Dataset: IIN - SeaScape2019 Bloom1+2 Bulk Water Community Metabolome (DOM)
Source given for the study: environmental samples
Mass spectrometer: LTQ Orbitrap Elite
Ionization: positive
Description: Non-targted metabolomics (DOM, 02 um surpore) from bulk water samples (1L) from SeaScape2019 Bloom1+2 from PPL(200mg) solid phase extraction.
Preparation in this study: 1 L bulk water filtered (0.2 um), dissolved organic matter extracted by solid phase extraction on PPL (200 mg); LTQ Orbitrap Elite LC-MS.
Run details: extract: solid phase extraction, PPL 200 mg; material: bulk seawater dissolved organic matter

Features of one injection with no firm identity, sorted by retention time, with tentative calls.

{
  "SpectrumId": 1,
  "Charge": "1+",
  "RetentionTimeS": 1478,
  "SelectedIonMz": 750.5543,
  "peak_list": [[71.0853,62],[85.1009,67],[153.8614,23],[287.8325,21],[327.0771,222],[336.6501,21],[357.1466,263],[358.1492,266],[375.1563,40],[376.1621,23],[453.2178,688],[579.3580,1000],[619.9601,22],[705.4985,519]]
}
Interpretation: Precursor loses C2H7N to 705.4985. Low-mass fragments fit 85.1009 C6H13+, 71.0853 C5H11+.

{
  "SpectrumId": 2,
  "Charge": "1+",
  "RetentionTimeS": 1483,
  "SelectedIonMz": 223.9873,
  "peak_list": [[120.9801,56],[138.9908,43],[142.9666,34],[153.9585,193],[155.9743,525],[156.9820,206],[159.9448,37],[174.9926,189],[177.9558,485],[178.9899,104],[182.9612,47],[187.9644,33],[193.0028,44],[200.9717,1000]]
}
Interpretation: Likely inorganic or metal-containing ion. Confidence 0.80.

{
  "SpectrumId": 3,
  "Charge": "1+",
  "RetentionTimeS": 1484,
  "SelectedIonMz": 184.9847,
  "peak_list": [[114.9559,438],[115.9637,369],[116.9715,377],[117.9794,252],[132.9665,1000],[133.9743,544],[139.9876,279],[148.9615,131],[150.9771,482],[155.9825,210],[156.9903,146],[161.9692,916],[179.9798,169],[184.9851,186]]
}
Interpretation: Likely inorganic or metal-containing ion. Confidence 0.80.

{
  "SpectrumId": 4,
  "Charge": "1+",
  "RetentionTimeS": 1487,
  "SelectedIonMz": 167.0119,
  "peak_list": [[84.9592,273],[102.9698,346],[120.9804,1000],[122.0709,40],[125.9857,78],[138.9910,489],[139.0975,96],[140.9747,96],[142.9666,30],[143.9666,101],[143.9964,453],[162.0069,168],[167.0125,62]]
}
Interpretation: Likely inorganic or metal-containing ion. This scan alone may not settle the call. Confidence 0.78.

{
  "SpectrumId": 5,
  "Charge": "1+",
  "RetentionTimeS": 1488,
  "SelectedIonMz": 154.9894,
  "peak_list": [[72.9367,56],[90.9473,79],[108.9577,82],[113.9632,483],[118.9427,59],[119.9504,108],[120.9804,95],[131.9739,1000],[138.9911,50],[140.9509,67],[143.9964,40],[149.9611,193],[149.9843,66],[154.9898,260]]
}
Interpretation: Likely inorganic or metal-containing ion. Confidence 0.80.

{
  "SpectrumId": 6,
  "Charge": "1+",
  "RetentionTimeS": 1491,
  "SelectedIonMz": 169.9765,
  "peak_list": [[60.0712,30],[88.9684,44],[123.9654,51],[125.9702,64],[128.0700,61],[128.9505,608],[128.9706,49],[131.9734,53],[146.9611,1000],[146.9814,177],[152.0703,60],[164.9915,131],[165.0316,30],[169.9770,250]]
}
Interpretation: Likely inorganic or metal-containing ion. Confidence 0.80.

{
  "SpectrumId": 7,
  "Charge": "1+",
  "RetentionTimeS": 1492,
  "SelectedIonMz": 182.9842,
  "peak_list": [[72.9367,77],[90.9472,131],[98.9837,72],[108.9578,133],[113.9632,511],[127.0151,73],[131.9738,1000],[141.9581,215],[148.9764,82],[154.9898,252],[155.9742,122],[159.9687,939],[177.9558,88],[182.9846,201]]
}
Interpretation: Likely inorganic or metal-containing ion. Confidence 0.80.

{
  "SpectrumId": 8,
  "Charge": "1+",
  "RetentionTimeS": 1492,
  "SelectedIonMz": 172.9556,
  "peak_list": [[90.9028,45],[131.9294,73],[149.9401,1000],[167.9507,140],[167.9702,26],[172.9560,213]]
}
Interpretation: Likely inorganic or metal-containing ion. Confidence 0.80.

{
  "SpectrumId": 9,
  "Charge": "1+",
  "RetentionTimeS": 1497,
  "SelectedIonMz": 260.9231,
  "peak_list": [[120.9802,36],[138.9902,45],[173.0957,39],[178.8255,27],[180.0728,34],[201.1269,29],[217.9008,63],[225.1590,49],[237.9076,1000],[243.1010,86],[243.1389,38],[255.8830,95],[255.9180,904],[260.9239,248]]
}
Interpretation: Likely inorganic or metal-containing ion. Confidence 0.80.

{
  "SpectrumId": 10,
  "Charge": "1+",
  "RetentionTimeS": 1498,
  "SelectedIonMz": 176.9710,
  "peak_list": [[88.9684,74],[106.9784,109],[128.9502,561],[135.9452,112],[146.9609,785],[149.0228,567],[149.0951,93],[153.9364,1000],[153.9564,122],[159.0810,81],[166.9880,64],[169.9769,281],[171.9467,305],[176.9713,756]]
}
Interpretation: Likely inorganic or metal-containing ion. This scan alone may not settle the call. Confidence 0.78.

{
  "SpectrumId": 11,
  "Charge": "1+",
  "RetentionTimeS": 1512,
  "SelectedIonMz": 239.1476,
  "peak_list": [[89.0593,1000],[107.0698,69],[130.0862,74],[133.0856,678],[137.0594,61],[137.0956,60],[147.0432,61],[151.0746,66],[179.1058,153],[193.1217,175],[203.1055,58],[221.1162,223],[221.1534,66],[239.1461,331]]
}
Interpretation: Tentatively pentaethylene glycol, OCCOCCOCCOCCOCCO (C10H22O6, [M+H]+). This scan alone may not settle the call. Confidence 0.63.
Possible structures for C10H22O6 [M+H]+ (probability): pentaethylene glycol, OCCOCCOCCOCCOCCO: 0.63 | none of these: 0.37
Fragment ions: 239.1461: C10H23O6+ (precursor) | 151.0746: C9H11O2+ (loss of CH12O4) | 137.0956: C9H13O+ | 137.0594: C8H9O2+ | 133.0856: C6H13O3+ | 107.0698: C4H11O3+ | 89.0593: C4H9O2+

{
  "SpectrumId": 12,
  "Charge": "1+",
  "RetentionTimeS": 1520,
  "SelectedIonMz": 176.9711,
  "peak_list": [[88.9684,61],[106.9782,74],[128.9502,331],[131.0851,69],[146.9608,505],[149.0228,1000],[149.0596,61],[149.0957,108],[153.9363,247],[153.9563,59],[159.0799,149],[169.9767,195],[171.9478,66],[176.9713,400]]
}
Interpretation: Likely inorganic or metal-containing ion. This scan alone may not settle the call. Confidence 0.78.

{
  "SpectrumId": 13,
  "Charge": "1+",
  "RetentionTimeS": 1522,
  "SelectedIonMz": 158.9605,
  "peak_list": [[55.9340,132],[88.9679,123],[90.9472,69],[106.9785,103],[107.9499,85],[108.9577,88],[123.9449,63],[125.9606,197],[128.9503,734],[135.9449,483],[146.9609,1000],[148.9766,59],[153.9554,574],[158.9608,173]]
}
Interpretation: Likely inorganic or metal-containing ion. Confidence 0.80.

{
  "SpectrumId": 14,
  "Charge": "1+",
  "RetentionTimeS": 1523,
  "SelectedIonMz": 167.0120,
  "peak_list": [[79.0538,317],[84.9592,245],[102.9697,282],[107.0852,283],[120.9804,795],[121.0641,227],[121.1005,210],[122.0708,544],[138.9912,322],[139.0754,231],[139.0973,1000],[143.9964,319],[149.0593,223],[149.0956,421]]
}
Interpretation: No confident match or formula.

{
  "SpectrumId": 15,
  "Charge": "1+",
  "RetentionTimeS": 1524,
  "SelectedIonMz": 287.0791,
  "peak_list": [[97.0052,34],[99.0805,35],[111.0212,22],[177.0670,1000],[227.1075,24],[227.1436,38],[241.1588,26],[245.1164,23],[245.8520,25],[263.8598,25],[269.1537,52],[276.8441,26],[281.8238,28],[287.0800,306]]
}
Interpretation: C9H21O6P2+; most likely C9H20O6P2 as [M+H]+. No structure assigned. Confidence 0.75.
Possible structures for C9H20O6P2 [M+H]+ (probability): CCC1(COP(C)(=O)OC)COP(C)(=O)OC1: 0.38 | 1,2-bis(dimethoxyphosphoryl)-1,2-dimethylcyclopropane, COP(=O)(OC)C1(C)CC1(C)P(=O)(OC)OC: 0.10 | CCC1(COP(C)(=O)CO)COP(C)(=O)OC1: 0.08 | COP1(=O)OC(C)(P(=O)(OC)OC)CC1(C)C: 0.07 | none of these: 0.37
Fragment ions: 287.0800: C9H21O6P2+ (precursor) | 177.0670: C7H14O3P+
